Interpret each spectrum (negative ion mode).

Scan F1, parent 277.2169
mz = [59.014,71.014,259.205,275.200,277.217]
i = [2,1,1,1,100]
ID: Likely formula C18H30O2 ([M-H]-, ion C18H29O2-). Likely class: Fatty Acyls. Confidence 1.00. Collision energy 27.5.
Peaks: 277.217 precursor; 71.014 C3H3O2-; 59.014 C2H3O2-

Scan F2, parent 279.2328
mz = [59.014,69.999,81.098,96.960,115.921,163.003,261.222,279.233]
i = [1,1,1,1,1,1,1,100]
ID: Tentative composition C18H31O2-. Collision energy 27.5.

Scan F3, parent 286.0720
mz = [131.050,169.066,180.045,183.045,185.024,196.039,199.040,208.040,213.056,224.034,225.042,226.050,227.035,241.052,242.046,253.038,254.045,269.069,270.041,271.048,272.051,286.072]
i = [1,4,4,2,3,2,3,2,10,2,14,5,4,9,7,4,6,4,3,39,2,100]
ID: Ion formula C15H12NO5-; adduct and structure open. Collision energy 27.5.

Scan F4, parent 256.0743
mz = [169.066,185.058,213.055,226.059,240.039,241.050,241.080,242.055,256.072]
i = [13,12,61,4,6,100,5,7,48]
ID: Likely formula C13H11N3O3 ([M-H]-, ion C13H10N3O3-). Confidence 0.73. Collision energy 27.5.
Peaks: 256.072 precursor; 241.050 C12H7N3O3-•; 213.055 C11H7N3O2-•; 169.066 C12H9O- (CHN3O2 lost)

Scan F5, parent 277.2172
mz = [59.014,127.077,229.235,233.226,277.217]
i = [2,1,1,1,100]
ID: Tentatively the lipid FA 18:3 (C18H30O2, [M-H]-). Confidence 0.52. Collision energy 27.5.
Peaks: 277.217 precursor; 127.077 C7H11O2-; 59.014 C2H3O2-

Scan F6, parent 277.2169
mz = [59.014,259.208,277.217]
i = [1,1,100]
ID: Tentatively the lipid FA 18:3 (C18H30O2, [M-H]-). Confidence 0.59. Collision energy 27.5.
Peaks: 277.217 precursor; 259.208 C18H27O- (H2O lost); 59.014 C2H3O2-

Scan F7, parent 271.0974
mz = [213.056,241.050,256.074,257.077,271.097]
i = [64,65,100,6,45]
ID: Ion formula C16H15O4-; adduct and structure open. Confidence 1.00. Collision energy 27.5.
Peaks: 271.097 precursor; 241.050 C14H9O4- (C2H6 lost); 213.056 C13H9O3- (C3H6O lost)

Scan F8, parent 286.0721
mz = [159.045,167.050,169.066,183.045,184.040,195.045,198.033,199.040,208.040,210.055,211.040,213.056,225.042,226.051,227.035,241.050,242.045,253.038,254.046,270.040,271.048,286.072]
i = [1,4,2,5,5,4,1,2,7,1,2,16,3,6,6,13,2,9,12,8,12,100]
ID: Ion formula C15H12NO5-; adduct and structure open. Collision energy 27.5.

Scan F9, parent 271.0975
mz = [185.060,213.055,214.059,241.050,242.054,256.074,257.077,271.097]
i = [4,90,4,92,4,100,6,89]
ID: Ion formula C16H15O4-; adduct and structure open. Collision energy 27.5.

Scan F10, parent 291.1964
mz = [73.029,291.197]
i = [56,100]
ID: Likely formula C18H28O3 ([M-H]-, ion C18H27O3-). Confidence 0.89. Collision energy 27.5.
Peaks: 291.197 precursor; 73.029 C3H5O2-

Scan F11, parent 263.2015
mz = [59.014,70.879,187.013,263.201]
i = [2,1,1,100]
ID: Likely formula C17H28O2 ([M-H]-, ion C17H27O2-). Confidence 0.73. Collision energy 27.5.
Peaks: 263.201 precursor; 59.014 C2H3O2-

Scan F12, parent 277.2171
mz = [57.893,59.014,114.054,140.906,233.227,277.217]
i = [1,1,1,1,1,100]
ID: Tentatively the lipid FA 18:3 (C18H30O2, [M-H]-). Collision energy 27.5.

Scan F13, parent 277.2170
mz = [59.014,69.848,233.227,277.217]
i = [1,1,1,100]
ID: Likely formula C18H30O2 ([M-H]-, ion C18H29O2-). Likely class: Fatty Acyls. Confidence 0.99. Collision energy 27.5.
Peaks: 277.217 precursor; 233.227 C17H29- (CO2 lost); 59.014 C2H3O2-

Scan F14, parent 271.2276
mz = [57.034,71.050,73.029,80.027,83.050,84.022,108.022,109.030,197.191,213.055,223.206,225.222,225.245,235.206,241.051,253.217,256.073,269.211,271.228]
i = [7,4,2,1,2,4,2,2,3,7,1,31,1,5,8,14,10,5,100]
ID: Ion formula C16H31O3-; adduct and structure open. Collision energy 27.5.

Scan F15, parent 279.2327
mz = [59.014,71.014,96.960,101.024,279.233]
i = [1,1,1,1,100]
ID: Likely formula C18H32O2 ([M-H]-, ion C18H31O2-). Confidence 0.73. Collision energy 27.5.
Peaks: 279.233 precursor; 71.014 C3H3O2-; 59.014 C2H3O2-

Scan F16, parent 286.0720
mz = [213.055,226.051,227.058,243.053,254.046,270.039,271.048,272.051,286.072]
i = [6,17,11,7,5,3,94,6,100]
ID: Ion formula C15H12NO5-; adduct and structure open. Collision energy 27.5.

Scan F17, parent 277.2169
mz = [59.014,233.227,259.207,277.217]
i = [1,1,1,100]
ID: Likely formula C18H30O2 ([M-H]-, ion C18H29O2-). Likely class: Fatty Acyls. Confidence 1.00. Collision energy 27.5.
Peaks: 277.217 precursor; 259.207 C18H27O- (H2O lost); 59.014 C2H3O2-

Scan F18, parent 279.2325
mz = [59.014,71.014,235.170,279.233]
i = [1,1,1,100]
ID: Tentatively the lipid FA 18:2 (C18H32O2, [M-H]-). Confidence 0.53. Collision energy 27.5.
Peaks: 279.233 precursor; 71.014 C3H3O2-; 59.014 C2H3O2-

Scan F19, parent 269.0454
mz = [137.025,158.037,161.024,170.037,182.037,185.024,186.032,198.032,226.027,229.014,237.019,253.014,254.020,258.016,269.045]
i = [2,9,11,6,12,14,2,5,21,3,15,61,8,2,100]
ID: Ion formula C15H9O5-; adduct and structure open. Confidence 1.00. Collision energy 27.5.
Peaks: 269.045 precursor; 161.024 C9H5O3-; 158.037 C10H6O2-•

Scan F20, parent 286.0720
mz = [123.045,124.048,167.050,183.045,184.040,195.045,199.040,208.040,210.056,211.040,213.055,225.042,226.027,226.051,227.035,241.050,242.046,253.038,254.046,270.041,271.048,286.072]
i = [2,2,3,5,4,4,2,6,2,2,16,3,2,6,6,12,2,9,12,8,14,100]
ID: Ion formula C15H12NO5-; adduct and structure open. Collision energy 27.5.

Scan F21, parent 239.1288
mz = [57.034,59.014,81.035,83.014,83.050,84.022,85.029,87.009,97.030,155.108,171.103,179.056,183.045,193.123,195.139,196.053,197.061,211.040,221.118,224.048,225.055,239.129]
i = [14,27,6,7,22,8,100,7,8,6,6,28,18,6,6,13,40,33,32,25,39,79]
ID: Ion formula C13H19O4-; adduct and structure open. Collision energy 27.5.

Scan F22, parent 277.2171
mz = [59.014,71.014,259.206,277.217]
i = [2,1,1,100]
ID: Likely formula C18H30O2 ([M-H]-, ion C18H29O2-). Likely class: Fatty Acyls. Confidence 0.99. Collision energy 27.5.
Peaks: 277.217 precursor; 71.014 C3H3O2-; 59.014 C2H3O2-

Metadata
Source given for the study: Bletilla striata
Instrument: Q Exactive
Dataset: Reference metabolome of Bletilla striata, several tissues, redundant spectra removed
